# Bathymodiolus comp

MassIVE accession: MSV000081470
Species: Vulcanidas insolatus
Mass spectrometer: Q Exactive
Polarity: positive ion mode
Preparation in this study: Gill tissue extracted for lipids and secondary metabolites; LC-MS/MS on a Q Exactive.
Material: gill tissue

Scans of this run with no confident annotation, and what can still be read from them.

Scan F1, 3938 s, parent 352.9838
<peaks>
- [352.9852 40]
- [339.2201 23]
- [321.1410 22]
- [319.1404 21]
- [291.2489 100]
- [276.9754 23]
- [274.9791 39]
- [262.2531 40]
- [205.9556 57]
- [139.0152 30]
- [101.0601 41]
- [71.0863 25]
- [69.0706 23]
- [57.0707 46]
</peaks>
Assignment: Fragments with one fitting formula: 101.0601 C5H9O2+, 71.0863 C5H11+, 69.0706 C5H9+. Formula: undetermined. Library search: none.

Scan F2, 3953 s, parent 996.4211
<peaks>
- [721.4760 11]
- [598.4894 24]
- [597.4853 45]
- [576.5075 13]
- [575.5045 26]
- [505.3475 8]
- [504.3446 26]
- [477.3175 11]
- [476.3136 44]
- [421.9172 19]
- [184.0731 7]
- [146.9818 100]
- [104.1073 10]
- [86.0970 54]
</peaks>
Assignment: Fragments with one fitting formula: 104.1073 C5H14NO+, 86.0970 C5H12N+. Formula: undetermined. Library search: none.

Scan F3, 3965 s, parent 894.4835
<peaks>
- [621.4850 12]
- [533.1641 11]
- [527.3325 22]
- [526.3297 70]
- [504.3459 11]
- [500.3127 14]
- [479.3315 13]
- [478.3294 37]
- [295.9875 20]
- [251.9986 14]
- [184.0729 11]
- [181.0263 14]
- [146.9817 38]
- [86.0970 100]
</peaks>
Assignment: Fragments with one fitting formula: 86.0970 C5H12N+. Formula: undetermined. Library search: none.

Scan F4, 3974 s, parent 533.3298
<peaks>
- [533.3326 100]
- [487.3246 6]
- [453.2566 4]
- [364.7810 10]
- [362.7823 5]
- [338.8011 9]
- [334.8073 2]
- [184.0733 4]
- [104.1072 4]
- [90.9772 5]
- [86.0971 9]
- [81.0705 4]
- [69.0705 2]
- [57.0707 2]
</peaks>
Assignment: Fragments with one fitting formula: 104.1072 C5H14NO+, 86.0971 C5H12N+, 81.0705 C6H9+, 69.0705 C5H9+. Formula: undetermined. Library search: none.

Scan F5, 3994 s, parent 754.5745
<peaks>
- [571.4697 6]
- [549.4871 5]
- [185.0767 3]
- [184.0734 100] C5H15NO4P+
- [146.9818 20]
- [125.0002 2]
- [104.1074 3]
- [86.0969 13] C5H12N+
</peaks>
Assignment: Ion formula probably C43H81NO7P+.

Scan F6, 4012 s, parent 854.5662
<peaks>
- [672.5017 12]
- [671.4995 69]
- [597.4852 12]
- [504.3447 9]
- [478.3271 9] C22H50NNaO6P+
- [476.3127 11] C22H48NNaO6P+
- [291.9937 7]
- [184.0734 16]
- [146.9818 100] C2H5NaO4P+
- [104.1074 10] C5H14NO+
- [97.1016 8] C7H13+
- [95.0860 10] C7H11+
- [86.0970 85] C5H12N+
- [81.0705 9] C6H9+
</peaks>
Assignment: C48H82NNaO8P+; most likely C48H82NO8P as [M+Na]+. No structure assigned. Likely class: Glycerophospholipids.

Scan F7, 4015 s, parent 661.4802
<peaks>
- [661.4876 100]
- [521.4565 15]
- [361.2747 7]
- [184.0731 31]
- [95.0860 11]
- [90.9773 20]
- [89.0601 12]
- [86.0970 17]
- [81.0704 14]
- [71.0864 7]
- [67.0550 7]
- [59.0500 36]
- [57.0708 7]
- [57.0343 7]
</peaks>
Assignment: Fragments with one fitting formula: 95.0860 C7H11+, 89.0601 C4H9O2+, 86.0970 C5H12N+, 81.0704 C6H9+. Formula: undetermined. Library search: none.

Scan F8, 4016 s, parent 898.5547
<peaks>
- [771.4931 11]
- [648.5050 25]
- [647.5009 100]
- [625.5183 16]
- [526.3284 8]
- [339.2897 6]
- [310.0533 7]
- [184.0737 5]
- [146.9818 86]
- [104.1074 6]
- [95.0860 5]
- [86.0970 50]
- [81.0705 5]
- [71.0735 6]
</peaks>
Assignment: Fragments with one fitting formula: 104.1074 C5H14NO+, 86.0970 C5H12N+, 81.0705 C6H9+. Formula: undetermined. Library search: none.

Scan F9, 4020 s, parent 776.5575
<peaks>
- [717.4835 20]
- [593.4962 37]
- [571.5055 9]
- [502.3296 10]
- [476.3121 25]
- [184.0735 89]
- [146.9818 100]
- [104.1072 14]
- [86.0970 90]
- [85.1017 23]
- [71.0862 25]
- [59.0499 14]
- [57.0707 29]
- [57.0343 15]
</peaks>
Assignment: Fragments with one fitting formula: 104.1072 C5H14NO+, 86.0970 C5H12N+, 85.1017 C6H13+, 71.0862 C5H11+. Formula: undetermined. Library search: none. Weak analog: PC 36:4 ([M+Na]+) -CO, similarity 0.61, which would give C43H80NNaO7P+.

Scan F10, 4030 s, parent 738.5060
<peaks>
- [738.5065 78] precursor
- [597.4864 48]
- [339.2892 100]
- [184.0734 65] C5H15NO4P+
- [175.1482 35] C13H19+
- [146.9819 28]
- [119.0857 27] C9H11+
- [109.1013 31] C8H13+
- [97.1018 31] C7H13+
- [95.0859 52] C7H11+
- [91.0547 27] C7H7+
- [83.0860 39] C6H11+
- [81.0705 47] C6H9+
- [69.0706 38] C5H9+
</peaks>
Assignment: Ion formula C41H73NO8P+; adduct and structure open. Likely class: Glycerophospholipids.

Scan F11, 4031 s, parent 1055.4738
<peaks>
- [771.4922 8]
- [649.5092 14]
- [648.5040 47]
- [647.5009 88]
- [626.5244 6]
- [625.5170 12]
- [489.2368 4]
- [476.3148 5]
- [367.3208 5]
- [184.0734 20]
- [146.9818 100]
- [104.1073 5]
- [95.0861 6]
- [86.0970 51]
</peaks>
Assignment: Fragments with one fitting formula: 104.1073 C5H14NO+, 95.0861 C7H11+, 86.0970 C5H12N+. Formula: undetermined. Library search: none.

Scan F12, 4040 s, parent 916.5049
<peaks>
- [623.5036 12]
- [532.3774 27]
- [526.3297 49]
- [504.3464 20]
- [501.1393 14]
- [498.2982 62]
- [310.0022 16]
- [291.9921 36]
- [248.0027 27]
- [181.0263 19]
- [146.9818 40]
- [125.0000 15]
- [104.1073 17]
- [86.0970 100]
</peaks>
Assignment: Fragments with one fitting formula: 104.1073 C5H14NO+, 86.0970 C5H12N+. Formula: undetermined. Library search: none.

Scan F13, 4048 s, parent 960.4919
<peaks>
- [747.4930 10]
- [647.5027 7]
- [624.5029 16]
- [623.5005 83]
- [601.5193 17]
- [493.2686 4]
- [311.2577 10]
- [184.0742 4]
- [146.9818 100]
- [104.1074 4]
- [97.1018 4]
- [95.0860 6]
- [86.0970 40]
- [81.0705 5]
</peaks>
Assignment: Fragments with one fitting formula: 95.0860 C7H11+, 86.0970 C5H12N+. Formula: undetermined. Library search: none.

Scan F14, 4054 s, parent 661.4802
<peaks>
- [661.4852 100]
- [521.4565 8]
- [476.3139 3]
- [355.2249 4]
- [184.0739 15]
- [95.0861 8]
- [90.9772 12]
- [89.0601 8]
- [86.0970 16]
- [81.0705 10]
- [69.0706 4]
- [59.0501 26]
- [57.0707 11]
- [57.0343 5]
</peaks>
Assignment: Fragments with one fitting formula: 95.0861 C7H11+, 89.0601 C4H9O2+, 86.0970 C5H12N+, 81.0705 C6H9+, 69.0706 C5H9+. Formula: undetermined. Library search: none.

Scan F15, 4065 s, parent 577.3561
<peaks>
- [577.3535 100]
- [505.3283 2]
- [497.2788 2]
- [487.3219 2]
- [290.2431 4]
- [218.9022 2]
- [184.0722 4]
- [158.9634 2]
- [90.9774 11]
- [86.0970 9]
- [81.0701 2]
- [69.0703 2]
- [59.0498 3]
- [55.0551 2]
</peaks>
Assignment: Fragments with one fitting formula: 86.0970 C5H12N+, 81.0701 C6H9+, 69.0703 C5H9+, 59.0498 C3H7O+. Formula: undetermined. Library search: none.

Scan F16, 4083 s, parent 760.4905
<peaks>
- [619.4699 11]
- [597.4882 4]
- [339.2897 3]
- [186.0780 3]
- [185.0771 15]
- [184.0734 100]
- [164.0083 11] C2H8NNaO4P+
- [146.9817 4]
- [120.9664 10]
- [104.1076 3]
- [90.9770 2]
- [86.0970 8] C5H12N+
- [83.0860 2]
- [59.0499 4]
</peaks>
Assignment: Ion formula probably C41H72NNaO8P+. Likely class: Glycerophospholipids.

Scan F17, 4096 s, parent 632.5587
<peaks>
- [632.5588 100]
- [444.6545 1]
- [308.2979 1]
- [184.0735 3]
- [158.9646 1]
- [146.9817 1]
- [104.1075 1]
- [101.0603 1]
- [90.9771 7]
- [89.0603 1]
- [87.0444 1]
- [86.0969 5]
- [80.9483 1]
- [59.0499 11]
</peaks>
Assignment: Fragments with one fitting formula: 104.1075 C5H14NO+, 101.0603 C5H9O2+, 89.0603 C4H9O2+, 87.0444 C4H7O2+, 86.0969 C5H12N+, 59.0499 C3H7O+. Formula: undetermined. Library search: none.

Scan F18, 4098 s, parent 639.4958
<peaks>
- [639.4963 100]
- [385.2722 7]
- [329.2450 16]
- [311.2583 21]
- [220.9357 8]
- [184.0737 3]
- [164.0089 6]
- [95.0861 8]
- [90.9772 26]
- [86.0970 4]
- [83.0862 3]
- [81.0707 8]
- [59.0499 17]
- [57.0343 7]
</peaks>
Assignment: Fragments with one fitting formula: 95.0861 C7H11+, 86.0970 C5H12N+, 83.0862 C6H11+, 81.0707 C6H9+, 59.0499 C3H7O+. Formula: undetermined. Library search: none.

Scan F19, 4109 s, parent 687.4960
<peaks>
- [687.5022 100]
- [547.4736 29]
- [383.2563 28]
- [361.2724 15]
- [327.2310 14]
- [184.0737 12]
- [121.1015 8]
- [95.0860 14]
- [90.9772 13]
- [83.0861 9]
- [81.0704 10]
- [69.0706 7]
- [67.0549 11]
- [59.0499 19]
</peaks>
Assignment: Fragments with one fitting formula: 121.1015 C9H13+, 95.0860 C7H11+, 83.0861 C6H11+, 81.0704 C6H9+, 69.0706 C5H9+, 67.0549 C5H7+. Formula: undetermined. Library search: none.

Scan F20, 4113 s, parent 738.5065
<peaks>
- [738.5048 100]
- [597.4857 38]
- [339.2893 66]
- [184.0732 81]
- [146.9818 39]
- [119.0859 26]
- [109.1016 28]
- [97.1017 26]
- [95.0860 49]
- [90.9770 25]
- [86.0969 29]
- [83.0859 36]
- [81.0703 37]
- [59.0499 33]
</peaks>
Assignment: Fragments with one fitting formula: 119.0859 C9H11+, 109.1016 C8H13+, 97.1017 C7H13+, 95.0860 C7H11+, 86.0969 C5H12N+, 83.0859 C6H11+, 81.0703 C6H9+, 59.0499 C3H7O+. Formula candidates: C39H74NNaO8P+ (96% of fragment height). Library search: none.

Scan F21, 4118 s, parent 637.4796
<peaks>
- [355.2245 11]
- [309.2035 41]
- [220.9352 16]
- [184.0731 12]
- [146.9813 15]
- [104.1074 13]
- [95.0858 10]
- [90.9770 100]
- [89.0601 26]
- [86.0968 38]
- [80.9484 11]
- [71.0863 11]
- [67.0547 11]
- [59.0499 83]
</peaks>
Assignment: Fragments with one fitting formula: 104.1074 C5H14NO+, 95.0858 C7H11+, 89.0601 C4H9O2+, 86.0968 C5H12N+, 71.0863 C5H11+, 67.0547 C5H7+. Formula: undetermined. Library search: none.

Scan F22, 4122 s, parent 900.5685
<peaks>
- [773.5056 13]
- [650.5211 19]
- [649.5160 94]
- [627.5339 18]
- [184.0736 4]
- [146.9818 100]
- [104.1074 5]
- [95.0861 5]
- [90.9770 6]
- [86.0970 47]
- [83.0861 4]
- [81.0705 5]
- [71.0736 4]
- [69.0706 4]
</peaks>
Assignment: Fragments with one fitting formula: 95.0861 C7H11+, 86.0970 C5H12N+. Formula: undetermined. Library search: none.

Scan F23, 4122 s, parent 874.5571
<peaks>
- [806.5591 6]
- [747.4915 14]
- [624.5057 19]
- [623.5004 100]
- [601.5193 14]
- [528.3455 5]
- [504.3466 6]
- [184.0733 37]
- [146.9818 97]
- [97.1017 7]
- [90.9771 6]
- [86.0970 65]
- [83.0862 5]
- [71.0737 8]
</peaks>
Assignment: Fragments with one fitting formula: 97.1017 C7H13+, 86.0970 C5H12N+, 83.0862 C6H11+. Formula: undetermined. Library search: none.

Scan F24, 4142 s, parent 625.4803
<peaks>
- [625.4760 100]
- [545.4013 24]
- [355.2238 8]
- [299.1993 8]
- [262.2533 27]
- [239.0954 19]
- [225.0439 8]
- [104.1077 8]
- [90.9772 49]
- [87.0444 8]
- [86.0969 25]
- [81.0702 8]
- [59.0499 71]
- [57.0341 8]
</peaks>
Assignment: Fragments with one fitting formula: 104.1077 C5H14NO+, 87.0444 C4H7O2+, 86.0969 C5H12N+, 81.0702 C6H9+, 57.0341 C3H5O+. Formula: undetermined. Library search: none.

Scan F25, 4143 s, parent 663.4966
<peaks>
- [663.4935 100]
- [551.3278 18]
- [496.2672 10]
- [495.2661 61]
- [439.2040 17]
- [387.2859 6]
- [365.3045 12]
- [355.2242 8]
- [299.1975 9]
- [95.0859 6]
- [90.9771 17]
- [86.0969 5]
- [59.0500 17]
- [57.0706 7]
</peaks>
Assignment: Fragments with one fitting formula: 95.0859 C7H11+, 86.0969 C5H12N+, 57.0706 C4H9+. Formula: undetermined. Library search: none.

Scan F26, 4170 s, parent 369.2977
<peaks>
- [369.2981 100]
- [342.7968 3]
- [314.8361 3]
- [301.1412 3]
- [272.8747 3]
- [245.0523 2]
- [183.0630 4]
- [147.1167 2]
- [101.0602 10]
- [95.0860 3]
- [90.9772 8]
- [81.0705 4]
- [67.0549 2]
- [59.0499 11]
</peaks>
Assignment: Fragments with one fitting formula: 101.0602 C5H9O2+, 95.0860 C7H11+, 81.0705 C6H9+, 67.0549 C5H7+. Formula: undetermined. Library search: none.

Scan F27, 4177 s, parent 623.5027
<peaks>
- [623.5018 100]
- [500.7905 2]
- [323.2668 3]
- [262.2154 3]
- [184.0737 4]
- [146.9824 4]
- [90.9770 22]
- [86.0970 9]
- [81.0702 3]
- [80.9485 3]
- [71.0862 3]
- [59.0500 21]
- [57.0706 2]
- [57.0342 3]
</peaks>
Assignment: Fragments with one fitting formula: 86.0970 C5H12N+, 81.0702 C6H9+, 71.0862 C5H11+, 57.0342 C3H5O+. Formula: undetermined. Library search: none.

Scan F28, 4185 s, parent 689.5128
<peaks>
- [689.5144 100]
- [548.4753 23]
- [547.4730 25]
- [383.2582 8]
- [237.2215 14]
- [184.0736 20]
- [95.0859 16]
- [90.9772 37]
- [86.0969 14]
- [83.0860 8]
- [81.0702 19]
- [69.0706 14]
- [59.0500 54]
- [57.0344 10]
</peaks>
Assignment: Fragments with one fitting formula: 95.0859 C7H11+, 86.0969 C5H12N+, 83.0860 C6H11+, 81.0702 C6H9+, 69.0706 C5H9+. Formula: undetermined. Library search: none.

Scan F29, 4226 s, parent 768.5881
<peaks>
- [709.5114 14]
- [585.5211 7]
- [563.5406 14]
- [184.0734 100]
- [146.9818 55] C2H5NaO4P+
- [90.9771 11]
- [86.0970 32] C5H12N+
- [85.1018 15] C6H13+
- [83.0861 5] C6H11+
- [71.0862 21] C5H11+
- [69.0706 6] C5H9+
- [59.0499 11] C3H7O+
- [57.0707 22] C4H9+
- [57.0343 12] C3H5O+
</peaks>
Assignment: Ion formula probably C42H84NNaO7P+. Likely class: Glycerophospholipids.
